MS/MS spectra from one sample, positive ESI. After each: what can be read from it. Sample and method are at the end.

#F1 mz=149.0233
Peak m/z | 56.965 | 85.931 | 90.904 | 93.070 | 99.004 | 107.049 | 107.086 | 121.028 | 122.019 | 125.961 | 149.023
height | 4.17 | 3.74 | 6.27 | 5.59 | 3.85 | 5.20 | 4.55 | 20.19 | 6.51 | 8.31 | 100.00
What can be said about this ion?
Ion formula probably C8H5O3+. Retention 270 s.

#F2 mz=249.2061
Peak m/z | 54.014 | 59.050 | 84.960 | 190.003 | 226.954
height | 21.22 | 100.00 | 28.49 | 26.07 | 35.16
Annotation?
Ion formula probably C13H29O4+. Retention 279 s.

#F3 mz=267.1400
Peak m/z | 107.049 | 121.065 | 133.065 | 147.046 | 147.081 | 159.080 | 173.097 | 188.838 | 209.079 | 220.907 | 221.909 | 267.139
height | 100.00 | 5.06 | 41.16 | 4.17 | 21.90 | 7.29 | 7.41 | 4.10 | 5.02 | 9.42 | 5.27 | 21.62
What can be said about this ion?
Ion formula probably C18H19O2+. Retention 436 s.
Structure candidates for C18H22O4 [M+H-2H2O]+, most likely first: Enterodiol, OCC(Cc1cccc(O)c1)C(CO)Cc1cccc(O)c1, p=20% | not listed, p=80%
Peak assignments: 107.049 C7H7O+ | 121.065 C8H9O+ | 133.065 C9H9O+ | 147.081 C10H11O+ | 159.080 C11H11O+ | 173.097 C12H13O+ (loss of C6H6O) | 267.139 C18H19O2+ (precursor)

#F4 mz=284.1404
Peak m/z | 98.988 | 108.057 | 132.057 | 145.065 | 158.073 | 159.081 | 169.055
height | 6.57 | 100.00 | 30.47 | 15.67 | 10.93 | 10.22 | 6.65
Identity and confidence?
Tentative formulas, best first: C16H18N3O2+ (83% of fragment height); C15H23ClNO2+ (83% of fragment height). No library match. Retention 270 s.

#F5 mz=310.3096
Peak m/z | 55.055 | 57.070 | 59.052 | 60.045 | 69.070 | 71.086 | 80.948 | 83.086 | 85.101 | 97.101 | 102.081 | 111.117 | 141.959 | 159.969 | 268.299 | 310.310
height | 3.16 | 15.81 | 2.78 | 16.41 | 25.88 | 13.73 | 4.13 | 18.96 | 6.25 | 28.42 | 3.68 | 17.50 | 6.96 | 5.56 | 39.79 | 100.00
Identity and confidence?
Ion formula C20H40NO+; adduct and structure open. Retention 712 s.
Structure candidates for C20H39NO [M+H]+, most likely first: N-[(Z)-octadec-9-enyl]acetamide, CCCCCCCCC=CCCCCCCCCNC(C)=O, p=30% | not listed, p=70%
Peak assignments: 55.055 C4H7+ | 57.070 C4H9+ | 60.045 C2H6NO+ | 69.070 C5H9+ | 71.086 C5H11+ | 83.086 C6H11+ | 85.101 C6H13+ | 97.101 C7H13+ | 111.117 C8H15+ | 310.310 C20H40NO+ (precursor)

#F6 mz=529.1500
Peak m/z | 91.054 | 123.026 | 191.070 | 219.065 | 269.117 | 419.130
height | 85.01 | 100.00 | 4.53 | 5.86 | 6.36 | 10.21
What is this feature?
No confident formula. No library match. Retention 441 s.

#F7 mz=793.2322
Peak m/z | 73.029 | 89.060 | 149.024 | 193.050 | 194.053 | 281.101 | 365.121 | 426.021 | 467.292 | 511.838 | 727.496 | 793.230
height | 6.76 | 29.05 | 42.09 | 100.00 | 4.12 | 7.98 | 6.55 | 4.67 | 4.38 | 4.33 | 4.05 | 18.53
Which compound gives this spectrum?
Likely formula C38H42O17 ([M+Na]+, ion C38H42NaO17+). Retention 300 s.
Peak assignments: 73.029 C3H5O2+ | 89.060 C4H9O2+ | 149.024 C8H5O3+ | 193.050 C10H9O4+ | 281.101 C14H17O6+ | 365.121 C16H22NaO8+ | 793.230 C38H42NaO17+ (precursor)

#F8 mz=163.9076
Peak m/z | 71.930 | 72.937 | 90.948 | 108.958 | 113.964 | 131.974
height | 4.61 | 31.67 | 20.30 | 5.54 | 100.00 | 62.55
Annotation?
Reads as inorganic or metal-containing ion. Retention 724 s.

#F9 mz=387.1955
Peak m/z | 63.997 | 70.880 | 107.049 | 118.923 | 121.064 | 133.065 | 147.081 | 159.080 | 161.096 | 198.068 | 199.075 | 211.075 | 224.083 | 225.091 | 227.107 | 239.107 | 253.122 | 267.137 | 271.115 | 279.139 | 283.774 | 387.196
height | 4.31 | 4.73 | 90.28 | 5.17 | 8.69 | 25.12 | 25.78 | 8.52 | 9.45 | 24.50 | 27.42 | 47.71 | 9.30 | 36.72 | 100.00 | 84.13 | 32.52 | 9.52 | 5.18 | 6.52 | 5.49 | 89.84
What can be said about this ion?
Tentative formulas, best first: C26H27O3+ (87% of fragment height). If C26H27O3+: fragments: 279.139 C19H19O2+, 253.122 C17H17O2+, 239.107 C16H15O2+, 227.107 C15H15O2+, 225.091 C15H13O2+, 211.075 C14H11O2+, 199.075 C13H11O2+, 161.096 C11H13O+, 159.080 C11H11O+, 147.081 C10H11O+, 133.065 C9H9O+, 121.064 C8H9O+, 107.049 C7H7O+. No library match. Retention 383 s.

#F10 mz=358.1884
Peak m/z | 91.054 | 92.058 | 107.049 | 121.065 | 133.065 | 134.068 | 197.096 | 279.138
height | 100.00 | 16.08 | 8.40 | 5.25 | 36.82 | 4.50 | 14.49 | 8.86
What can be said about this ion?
No confident formula. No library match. Retention 291 s.

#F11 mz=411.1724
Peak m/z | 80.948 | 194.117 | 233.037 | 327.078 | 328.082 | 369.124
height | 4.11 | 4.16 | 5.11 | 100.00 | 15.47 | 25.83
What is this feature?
Likely formula C24H27O4P ([M+H]+, ion C24H28O4P+). Likely class: Organic phosphoric acids and derivatives. Retention 468 s.
Structure candidates for C24H27O4P [M+H]+, most likely first: Bis(2-isopropylphenyl) phenyl phosphate, CC(C)c1ccccc1OP(=O)(Oc1ccccc1)Oc1ccccc1C(C)C, p=18% | not listed, p=82%
Peak assignments: 233.037 C12H10O3P+ | 327.078 C18H16O4P+ (loss of C6H12) | 369.124 C21H22O4P+ (loss of C3H6)

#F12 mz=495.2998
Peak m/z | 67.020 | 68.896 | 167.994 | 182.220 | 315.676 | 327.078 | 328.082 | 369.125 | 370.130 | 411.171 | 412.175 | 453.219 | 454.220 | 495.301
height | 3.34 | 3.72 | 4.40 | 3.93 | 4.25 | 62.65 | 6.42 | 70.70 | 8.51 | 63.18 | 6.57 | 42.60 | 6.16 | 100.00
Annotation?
Ion formula C29H45NaO3P+; adduct and structure open. Another ion of the same compound would help confirm this. Some main peaks are unassigned, so the spectrum may be mixed. Retention 542 s.

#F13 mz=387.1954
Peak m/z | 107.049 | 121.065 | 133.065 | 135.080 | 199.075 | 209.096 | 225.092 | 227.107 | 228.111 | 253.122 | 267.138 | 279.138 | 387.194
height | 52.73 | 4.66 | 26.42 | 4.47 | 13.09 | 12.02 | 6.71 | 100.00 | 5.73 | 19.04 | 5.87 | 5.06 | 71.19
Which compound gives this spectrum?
Tentative formulas, best first: C26H27O3+ (87% of fragment height). If C26H27O3+: fragments: 279.138 C19H19O2+, 267.138 C18H19O2+, 253.122 C17H17O2+, 227.107 C15H15O2+, 225.092 C15H13O2+, 209.096 C15H13O+, 199.075 C13H11O2+, 135.080 C9H11O+, 133.065 C9H9O+, 121.065 C8H9O+, 107.049 C7H7O+. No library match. Retention 416 s.

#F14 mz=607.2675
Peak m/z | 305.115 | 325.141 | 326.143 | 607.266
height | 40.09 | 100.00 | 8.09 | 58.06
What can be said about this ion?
Ion formula probably C36H40NaO7+. Retention 320 s.
Peak assignments: 305.115 C18H18NaO3+ | 325.141 C18H22NaO4+ | 607.266 C36H40NaO7+ (precursor)

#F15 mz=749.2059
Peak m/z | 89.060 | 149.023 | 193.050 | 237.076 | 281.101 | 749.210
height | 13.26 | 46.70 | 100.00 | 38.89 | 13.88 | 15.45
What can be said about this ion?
Likely formula C36H38O16 ([M+Na]+, ion C36H38NaO16+). Another ion of the same compound would help confirm this. Retention 300 s.
Peak assignments: 89.060 C4H9O2+ | 149.023 C8H5O3+ | 193.050 C10H9O4+ | 237.076 C12H13O5+ | 281.101 C14H17O6+ | 749.210 C36H38NaO16+ (precursor)

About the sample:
Acquired on: Q Exactive
Run details: method: C18 reverse phase, positive ESI, Q Exactive; run type: standard
Project: ONR Primary Bile acids
Accession: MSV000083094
